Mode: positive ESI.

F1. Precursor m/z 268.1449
vs (> 60 %):
251.1178 [C16H15N2O+ loss of NH3]
s (25–60 %):
144.0806 [C10H10N+ loss of C6H8N2O]
m (5–25 %):
268.1462 [C16H18N3O+ precursor], 84.9571, 222.0932, 176.0135, 141.0679, 252.1257 [C16H16N2O+•], 128.9658, 206.9376, 193.1170, 129.0224, 156.0759, 181.0753 [C12H9N2+ loss of C4H9NO], 194.0943, 149.0114, 266.1484, 222.1189, 196.0739, 130.9953, 168.0803 [C12H10N+ loss of C4H8N2O], 179.0010, 223.1195, 117.0674, 203.9158, 184.9766, 195.1064, 157.0046
Annotation: Ion C16H18N3O+, likely [M+H]+ of C16H17N3O; structure open. (p = 0.84). It comes off at 226 s.

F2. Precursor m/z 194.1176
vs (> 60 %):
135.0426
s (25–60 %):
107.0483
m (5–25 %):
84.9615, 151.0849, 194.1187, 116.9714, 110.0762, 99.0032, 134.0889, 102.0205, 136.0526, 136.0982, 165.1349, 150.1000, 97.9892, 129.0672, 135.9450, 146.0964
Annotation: Ion formula C11H16NO2+; adduct and structure open. A better scan would help confirm this. It comes off at 226 s.

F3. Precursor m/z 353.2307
vs (> 60 %):
233.1912 [C16H25O+ loss of C4H8O4]
m (5–25 %):
217.1574 [C15H21O+ loss of C5H12O4], 268.9595, 234.1901, 85.0693, 296.9244, 192.0985, 218.1734, 118.9888, 206.9279, 217.2407, 222.9852, 91.0507, 246.1053, 245.1555, 353.2312 [C20H33O5+ precursor], 237.0158, 332.9588, 181.0992, 222.9379, 284.8459, 90.9780, 251.0701, 216.8825, 308.9775, 161.1292
w (≤ 5 %):
105.0698 [C8H9+], 242.9891
Annotation: Best ion formula, uncertain: C20H33O5+. A better scan would help confirm this. (p = 0.75). It comes off at 246 s.

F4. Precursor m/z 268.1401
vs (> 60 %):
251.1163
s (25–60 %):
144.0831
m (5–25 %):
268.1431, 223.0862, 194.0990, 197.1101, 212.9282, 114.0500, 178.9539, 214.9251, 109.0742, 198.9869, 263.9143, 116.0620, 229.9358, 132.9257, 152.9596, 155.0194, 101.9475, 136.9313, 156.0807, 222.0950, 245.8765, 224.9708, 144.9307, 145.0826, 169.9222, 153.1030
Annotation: By mass alone: 156.0807 C11H10N+, 153.1030 C8H13N2O+. It comes off at 225 s.

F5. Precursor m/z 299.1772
vs (> 60 %):
106.0652 [C7H8N+ loss of C11H15NO2]
m (5–25 %):
107.0664, 84.9630, 176.9343, 198.9172, 150.0520, 198.8474, 225.1069, 133.1024, 112.0744, 216.9263, 263.0240, 111.0426, 137.1055, 289.1325, 236.9276, 214.9187, 297.1637, 239.8883
w (≤ 5 %):
278.1170
Annotation: Best ion formula, uncertain: C18H23N2O2+. A better scan would help confirm this. (p = 0.72). It comes off at 238 s.

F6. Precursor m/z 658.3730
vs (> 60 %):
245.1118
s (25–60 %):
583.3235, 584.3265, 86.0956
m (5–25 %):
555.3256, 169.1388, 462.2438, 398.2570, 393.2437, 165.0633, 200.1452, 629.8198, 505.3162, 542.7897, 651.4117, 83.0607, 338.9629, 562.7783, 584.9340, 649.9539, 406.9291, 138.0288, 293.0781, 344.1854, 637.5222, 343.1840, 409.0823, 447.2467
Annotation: By mass alone: 86.0956 C5H12N+, 83.0607 C4H7N2+. It comes off at 214 s.

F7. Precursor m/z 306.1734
vs (> 60 %):
104.9998 [C3H5O2S+]
s (25–60 %):
177.0216 [C6H9O4S+ loss of C8H19N]
m (5–25 %):
272.8898, 76.0203, 84.9619, 228.0956, 258.9382, 164.1075 [C10H14NO+ loss of C4H14O3S], 253.0722, 265.0736, 89.0052 [C3H5OS+], 168.1295, 195.0475, 157.0681 [C8H13OS+ loss of C6H15NO3], 176.9718, 77.0040, 110.0701, 113.0045, 106.9978, 203.0202, 132.9933, 85.0101 [C4H5S+], 85.0989, 169.0678, 276.8741, 220.9327, 243.9732, 173.0096
Annotation: Best ion formula, uncertain: C14H28NO4S+. (p = 0.82). It comes off at 233 s.

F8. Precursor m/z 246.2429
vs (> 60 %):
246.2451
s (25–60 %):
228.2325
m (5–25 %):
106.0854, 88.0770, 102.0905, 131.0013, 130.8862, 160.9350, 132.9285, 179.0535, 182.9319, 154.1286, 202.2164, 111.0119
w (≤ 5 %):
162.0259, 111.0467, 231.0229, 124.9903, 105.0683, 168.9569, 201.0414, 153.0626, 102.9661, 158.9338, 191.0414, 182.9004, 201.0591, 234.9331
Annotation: Losses from the precursor: H2O to 228.2325. By mass alone: 106.0854 C4H12NO2+. It comes off at 218 s.

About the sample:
Organism or sample type: Cutibacterium acnes
Acquired on: maXis
Run details: method: polar C18 reverse phase, positive ESI, maXis Q-ToF; time: 72 h anaerobic incubation; strain: Propionibacterium acnes HL045PA1; material: bacterial culture; medium: reinforced clostridial medium with bile salts; extract: methanol
Data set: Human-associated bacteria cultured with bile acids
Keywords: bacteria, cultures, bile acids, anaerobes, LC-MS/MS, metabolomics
